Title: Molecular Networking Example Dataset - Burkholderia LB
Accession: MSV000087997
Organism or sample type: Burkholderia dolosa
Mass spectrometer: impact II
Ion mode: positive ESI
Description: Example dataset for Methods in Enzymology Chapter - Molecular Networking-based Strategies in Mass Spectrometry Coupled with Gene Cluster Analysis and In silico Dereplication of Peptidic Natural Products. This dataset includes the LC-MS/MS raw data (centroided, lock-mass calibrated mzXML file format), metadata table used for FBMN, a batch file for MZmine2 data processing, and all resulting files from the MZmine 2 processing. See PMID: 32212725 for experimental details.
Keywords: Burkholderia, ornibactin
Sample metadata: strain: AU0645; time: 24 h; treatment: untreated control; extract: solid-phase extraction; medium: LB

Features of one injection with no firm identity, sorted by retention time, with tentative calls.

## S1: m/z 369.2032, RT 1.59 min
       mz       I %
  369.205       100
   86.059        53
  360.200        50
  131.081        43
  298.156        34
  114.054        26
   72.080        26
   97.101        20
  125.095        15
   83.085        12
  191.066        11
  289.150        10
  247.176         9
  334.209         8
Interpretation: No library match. No formula scored well. Small ions: 97.101 C7H13+, 86.059 C4H8NO+, 83.085 C6H11+, 72.080 C4H10N+.

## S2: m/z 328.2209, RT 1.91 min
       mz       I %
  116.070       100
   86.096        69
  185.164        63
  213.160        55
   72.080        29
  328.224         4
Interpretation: Tentatively Leu-Val-Pro, CC(C)CC(N)C(=O)NC(C(=O)N1CCCC1C(=O)O)C(C)C or a related isomer (C16H29N3O4, [M+H]+). Likely class: Carboxylic acids and derivatives.
Annotated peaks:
  72.080 = C4H10N+
  86.096 = C5H12N+
  116.070 = C5H10NO2+
  185.164 = C10H21N2O+ (loss of C6H9NO3)
  213.160 = C11H21N2O2+ (loss of C5H9NO2)
  328.224 = C16H30N3O4+ (precursor)
Ranked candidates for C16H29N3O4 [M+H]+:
  0.10 Ile-Val-Pro, CCC(C)C(N)C(=O)NC(C(=O)N1CCCC1C(=O)O)C(C)C
  0.08 Val-Ile-Pro, CCC(C)C(NC(=O)C(N)C(C)C)C(=O)N1CCCC1C(=O)O
  0.06 Leu-Val-Pro, CC(C)CC(N)C(=O)NC(C(=O)N1CCCC1C(=O)O)C(C)C
  0.04 Val-Leu-Pro, CC(C)CC(NC(=O)C(N)C(C)C)C(=O)N1CCCC1C(=O)O
  0.72 something else

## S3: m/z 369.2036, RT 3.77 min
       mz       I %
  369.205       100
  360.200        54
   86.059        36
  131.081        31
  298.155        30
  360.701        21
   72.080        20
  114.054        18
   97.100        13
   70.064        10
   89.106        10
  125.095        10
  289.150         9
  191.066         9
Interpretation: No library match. No formula scored well. Small ions: 97.100 C7H13+, 89.106 C4H13N2+, 86.059 C4H8NO+, 72.080 C4H10N+, 70.064 C4H8N+.

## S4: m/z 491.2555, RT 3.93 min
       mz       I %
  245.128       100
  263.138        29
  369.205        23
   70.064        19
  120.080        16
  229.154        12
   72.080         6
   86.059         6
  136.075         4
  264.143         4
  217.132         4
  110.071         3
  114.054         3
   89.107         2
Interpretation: Ion formula C28H33N4O4+; adduct and structure open. The selected precursor is its M+2 isotope peak.

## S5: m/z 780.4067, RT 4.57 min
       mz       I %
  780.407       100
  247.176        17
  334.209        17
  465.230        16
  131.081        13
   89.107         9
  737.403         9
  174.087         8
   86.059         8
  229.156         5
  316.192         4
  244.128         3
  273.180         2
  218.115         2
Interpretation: Tentative composition C31H58N9O14+. A better scan would help confirm this.
Annotated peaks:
  86.059 = C4H8NO+
  89.107 = C4H13N2+
  131.081 = C5H11N2O2+
  174.087 = C6H12N3O3+
  247.176 = C10H23N4O3+
  737.403 = C30H57N8O13+ (loss of HNCO)
  780.407 = C31H58N9O14+ (precursor)

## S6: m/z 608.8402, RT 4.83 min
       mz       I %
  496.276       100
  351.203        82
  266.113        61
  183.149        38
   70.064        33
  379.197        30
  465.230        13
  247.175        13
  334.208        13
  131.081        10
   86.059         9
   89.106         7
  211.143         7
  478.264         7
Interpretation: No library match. No formula scored well. Small ions: 89.106 C4H13N2+, 86.059 C4H8NO+, 70.064 C4H8N+.

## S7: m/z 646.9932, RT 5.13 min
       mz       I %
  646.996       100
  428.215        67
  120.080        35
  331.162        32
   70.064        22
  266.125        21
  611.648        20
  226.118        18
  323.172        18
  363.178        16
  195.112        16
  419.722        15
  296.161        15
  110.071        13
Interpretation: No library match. No formula scored well. Small ions: 70.064 C4H8N+.

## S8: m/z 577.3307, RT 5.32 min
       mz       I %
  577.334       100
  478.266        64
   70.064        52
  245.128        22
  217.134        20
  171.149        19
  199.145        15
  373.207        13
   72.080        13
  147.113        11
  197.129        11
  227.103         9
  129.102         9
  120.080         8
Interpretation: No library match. No formula scored well. Small ions: 72.080 C4H10N+, 70.064 C4H8N+.
